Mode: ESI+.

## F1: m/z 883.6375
  256.235 | 43
  255.232 | 277 C16H31O2+
  228.204 | 157
  227.200 | 979 C14H27O2+
  200.173 | 130
  199.169 | 999 C12H23O2+
  171.138 | 270 C10H19O2+
  149.023 | 40
  133.086 | 40
  117.091 | 129 C6H13O2+
  115.076 | 104 C6H11O2+
  113.060 | 77 C6H9O2+
  109.102 | 30
  105.034 | 32
  101.060 | 29
  99.081 | 56 C6H11O+
  97.065 | 35
  95.086 | 71 C7H11+
  91.058 | 37
  89.060 | 140 C4H9O2+
  87.045 | 171 C4H7O2+
  85.102 | 41 C6H13+
  83.086 | 28
  81.070 | 68 C6H9+
  73.029 | 40
  71.086 | 72 C5H11+
  69.071 | 41 C5H9+
  67.055 | 29
Best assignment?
Best ion formula, uncertain: C46H91O15+. Another ion of the same compound would help confirm this. RT = 2402 s

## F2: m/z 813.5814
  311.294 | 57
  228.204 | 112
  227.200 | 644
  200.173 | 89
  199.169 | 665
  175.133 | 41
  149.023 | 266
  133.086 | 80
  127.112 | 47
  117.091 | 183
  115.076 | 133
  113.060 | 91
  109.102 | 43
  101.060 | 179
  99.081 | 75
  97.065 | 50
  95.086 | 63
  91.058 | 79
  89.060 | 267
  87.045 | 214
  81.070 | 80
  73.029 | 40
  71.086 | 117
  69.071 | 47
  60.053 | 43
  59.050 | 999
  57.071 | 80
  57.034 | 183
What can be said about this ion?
Low-mass fragments fit 89.060 C4H9O2+, 87.045 C4H7O2+, 81.070 C6H9+, 71.086 C5H11+, 59.050 C3H7O+, 57.071 C4H9+, 57.034 C3H5O+. RT = 2407 s

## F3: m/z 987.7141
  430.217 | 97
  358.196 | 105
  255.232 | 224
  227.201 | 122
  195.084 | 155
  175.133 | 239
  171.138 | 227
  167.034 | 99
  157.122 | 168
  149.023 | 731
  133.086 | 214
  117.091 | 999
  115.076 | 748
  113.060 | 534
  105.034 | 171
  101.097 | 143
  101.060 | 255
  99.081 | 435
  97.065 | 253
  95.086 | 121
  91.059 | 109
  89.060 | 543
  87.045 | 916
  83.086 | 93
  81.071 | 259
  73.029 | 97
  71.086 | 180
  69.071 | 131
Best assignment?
Low-mass fragments fit 89.060 C4H9O2+, 87.045 C4H7O2+, 83.086 C6H11+, 81.071 C6H9+, 73.029 C3H5O2+, 71.086 C5H11+, 69.071 C5H9+. RT = 2400 s

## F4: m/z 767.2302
  765.545 | 57
  413.266 | 147
  379.280 | 121
  362.138 | 78
  360.029 | 66
  359.028 | 193 C13H11O12+
  356.070 | 49
  355.070 | 130 C15H15O10+
  353.303 | 62
  337.310 | 60
  311.294 | 999
  307.263 | 101
  304.097 | 43
  301.141 | 44 C16H22NaO4+
  299.061 | 100
  285.009 | 99
  281.172 | 63 C14H26NaO4+
  264.065 | 89
  233.175 | 180 C12H25O4+
  228.204 | 81
  227.201 | 416 C14H27O2+
  197.154 | 191
  185.081 | 48
  176.137 | 41
  175.133 | 372 C9H19O3+
  171.138 | 46 C10H19O2+
  167.034 | 49
  159.138 | 41 C9H19O2+
What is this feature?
Best ion formula, uncertain: C40H40NaO14+. RT = 2408 s

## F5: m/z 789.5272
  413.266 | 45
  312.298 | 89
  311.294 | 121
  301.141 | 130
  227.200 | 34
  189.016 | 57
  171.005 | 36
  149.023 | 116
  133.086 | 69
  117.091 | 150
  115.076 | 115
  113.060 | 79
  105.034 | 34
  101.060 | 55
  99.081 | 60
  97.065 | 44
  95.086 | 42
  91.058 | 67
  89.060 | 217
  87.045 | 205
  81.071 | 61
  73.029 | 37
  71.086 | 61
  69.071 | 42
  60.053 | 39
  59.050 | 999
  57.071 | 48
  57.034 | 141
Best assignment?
Low-mass fragments fit 89.060 C4H9O2+, 87.045 C4H7O2+, 81.071 C6H9+, 71.086 C5H11+, 59.050 C3H7O+, 57.034 C3H5O+. RT = 2413 s

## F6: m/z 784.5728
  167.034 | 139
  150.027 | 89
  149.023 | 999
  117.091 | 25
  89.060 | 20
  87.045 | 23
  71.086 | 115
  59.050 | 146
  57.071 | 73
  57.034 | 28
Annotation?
Low-mass fragments fit 71.086 C5H11+, 59.050 C3H7O+, 57.071 C4H9+. RT = 2420 s

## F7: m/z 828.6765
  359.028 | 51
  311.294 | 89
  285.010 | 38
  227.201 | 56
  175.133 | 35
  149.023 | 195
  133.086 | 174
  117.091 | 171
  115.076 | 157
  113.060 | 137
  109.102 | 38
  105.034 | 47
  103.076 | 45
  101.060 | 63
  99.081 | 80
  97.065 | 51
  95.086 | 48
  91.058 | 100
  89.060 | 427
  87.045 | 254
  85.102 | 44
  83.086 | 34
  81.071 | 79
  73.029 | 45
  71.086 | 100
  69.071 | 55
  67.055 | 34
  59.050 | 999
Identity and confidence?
Low-mass fragments fit 89.060 C4H9O2+, 87.045 C4H7O2+, 81.071 C6H9+, 71.086 C5H11+, 69.071 C5H9+, 59.050 C3H7O+. RT = 2412 s

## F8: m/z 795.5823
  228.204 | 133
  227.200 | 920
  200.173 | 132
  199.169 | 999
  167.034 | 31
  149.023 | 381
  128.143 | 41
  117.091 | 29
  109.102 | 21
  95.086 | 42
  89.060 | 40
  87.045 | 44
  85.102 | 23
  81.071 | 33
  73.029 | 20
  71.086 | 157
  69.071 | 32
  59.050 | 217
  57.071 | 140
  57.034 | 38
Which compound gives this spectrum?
Low-mass fragments fit 71.086 C5H11+, 59.050 C3H7O+, 57.071 C4H9+. RT = 2423 s

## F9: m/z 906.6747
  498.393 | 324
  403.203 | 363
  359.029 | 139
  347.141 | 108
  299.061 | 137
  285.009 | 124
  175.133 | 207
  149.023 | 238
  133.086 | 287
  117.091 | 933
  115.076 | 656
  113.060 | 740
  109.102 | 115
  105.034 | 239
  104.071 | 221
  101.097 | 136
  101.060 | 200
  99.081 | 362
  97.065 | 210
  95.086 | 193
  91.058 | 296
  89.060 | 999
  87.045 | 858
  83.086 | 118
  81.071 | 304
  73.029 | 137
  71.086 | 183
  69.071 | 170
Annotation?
Low-mass fragments fit 104.071 C4H10NO2+, 89.060 C4H9O2+, 87.045 C4H7O2+, 83.086 C6H11+, 81.071 C6H9+, 73.029 C3H5O2+, 71.086 C5H11+, 69.071 C5H9+. RT = 2411 s

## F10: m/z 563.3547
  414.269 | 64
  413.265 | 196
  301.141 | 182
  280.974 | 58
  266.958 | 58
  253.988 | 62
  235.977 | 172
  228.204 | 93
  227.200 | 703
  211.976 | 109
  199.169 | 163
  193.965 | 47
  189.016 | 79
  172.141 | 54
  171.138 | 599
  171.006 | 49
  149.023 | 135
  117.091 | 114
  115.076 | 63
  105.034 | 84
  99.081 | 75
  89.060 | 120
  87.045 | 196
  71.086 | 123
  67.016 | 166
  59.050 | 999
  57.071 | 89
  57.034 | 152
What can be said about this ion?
Low-mass fragments fit 89.060 C4H9O2+, 87.045 C4H7O2+, 71.086 C5H11+, 59.050 C3H7O+, 57.071 C4H9+, 57.034 C3H5O+. RT = 2425 s

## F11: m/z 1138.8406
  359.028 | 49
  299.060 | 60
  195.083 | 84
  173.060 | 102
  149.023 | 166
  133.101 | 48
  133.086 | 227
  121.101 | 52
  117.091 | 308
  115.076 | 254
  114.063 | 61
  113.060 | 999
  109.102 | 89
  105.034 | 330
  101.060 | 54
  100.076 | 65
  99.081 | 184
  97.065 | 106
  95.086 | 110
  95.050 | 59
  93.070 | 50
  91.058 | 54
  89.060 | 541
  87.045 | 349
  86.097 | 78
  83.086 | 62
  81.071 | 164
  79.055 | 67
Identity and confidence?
Low-mass fragments fit 95.086 C7H11+, 89.060 C4H9O2+, 87.045 C4H7O2+, 86.097 C5H12N+, 83.086 C6H11+, 81.071 C6H9+, 79.055 C6H7+. RT = 2399 s

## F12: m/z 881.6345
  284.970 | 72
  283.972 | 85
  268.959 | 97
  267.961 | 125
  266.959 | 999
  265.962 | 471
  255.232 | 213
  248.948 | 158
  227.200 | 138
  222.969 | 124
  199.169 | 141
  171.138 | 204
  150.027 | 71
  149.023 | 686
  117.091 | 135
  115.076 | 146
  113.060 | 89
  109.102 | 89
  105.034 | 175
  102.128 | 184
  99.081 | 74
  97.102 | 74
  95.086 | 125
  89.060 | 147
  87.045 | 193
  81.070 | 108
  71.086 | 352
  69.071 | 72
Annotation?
Low-mass fragments fit 102.128 C6H16N+, 97.102 C7H13+, 89.060 C4H9O2+, 87.045 C4H7O2+, 71.086 C5H11+, 69.071 C5H9+. RT = 2422 s

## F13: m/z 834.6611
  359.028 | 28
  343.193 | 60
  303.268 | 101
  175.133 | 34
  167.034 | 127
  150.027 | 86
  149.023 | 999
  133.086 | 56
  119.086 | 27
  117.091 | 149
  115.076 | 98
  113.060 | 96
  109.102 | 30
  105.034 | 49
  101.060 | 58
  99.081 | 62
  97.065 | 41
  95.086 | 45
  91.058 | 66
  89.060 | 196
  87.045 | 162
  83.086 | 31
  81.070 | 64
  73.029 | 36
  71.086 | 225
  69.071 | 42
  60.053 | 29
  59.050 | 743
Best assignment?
Low-mass fragments fit 89.060 C4H9O2+, 87.045 C4H7O2+, 81.070 C6H9+, 71.086 C5H11+, 59.050 C3H7O+. RT = 2418 s

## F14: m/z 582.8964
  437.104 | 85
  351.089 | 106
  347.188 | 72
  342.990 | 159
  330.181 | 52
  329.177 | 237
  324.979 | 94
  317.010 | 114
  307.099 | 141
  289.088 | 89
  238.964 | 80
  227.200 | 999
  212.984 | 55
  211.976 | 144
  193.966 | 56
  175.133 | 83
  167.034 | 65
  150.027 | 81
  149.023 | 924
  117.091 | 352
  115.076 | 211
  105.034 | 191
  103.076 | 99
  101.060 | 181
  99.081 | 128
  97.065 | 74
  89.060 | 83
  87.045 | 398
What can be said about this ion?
Low-mass fragments fit 89.060 C4H9O2+, 87.045 C4H7O2+. RT = 2425 s

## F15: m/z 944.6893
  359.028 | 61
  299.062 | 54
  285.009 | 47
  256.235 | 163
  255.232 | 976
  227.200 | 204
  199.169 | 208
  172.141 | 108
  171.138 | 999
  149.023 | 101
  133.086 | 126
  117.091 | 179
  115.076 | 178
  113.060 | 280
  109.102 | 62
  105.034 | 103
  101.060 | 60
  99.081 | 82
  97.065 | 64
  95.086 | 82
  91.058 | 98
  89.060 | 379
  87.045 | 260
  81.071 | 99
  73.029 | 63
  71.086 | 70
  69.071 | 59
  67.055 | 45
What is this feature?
Low-mass fragments fit 89.060 C4H9O2+, 87.045 C4H7O2+, 81.071 C6H9+, 73.029 C3H5O2+, 71.086 C5H11+, 69.071 C5H9+. RT = 2414 s

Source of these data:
Sample origin: Theonella swinhoei
Mass spectrometer: Q Exactive
Study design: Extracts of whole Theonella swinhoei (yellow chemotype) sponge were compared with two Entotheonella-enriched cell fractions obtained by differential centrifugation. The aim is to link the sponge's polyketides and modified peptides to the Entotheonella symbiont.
Sample: strain: yellow chemotype
Data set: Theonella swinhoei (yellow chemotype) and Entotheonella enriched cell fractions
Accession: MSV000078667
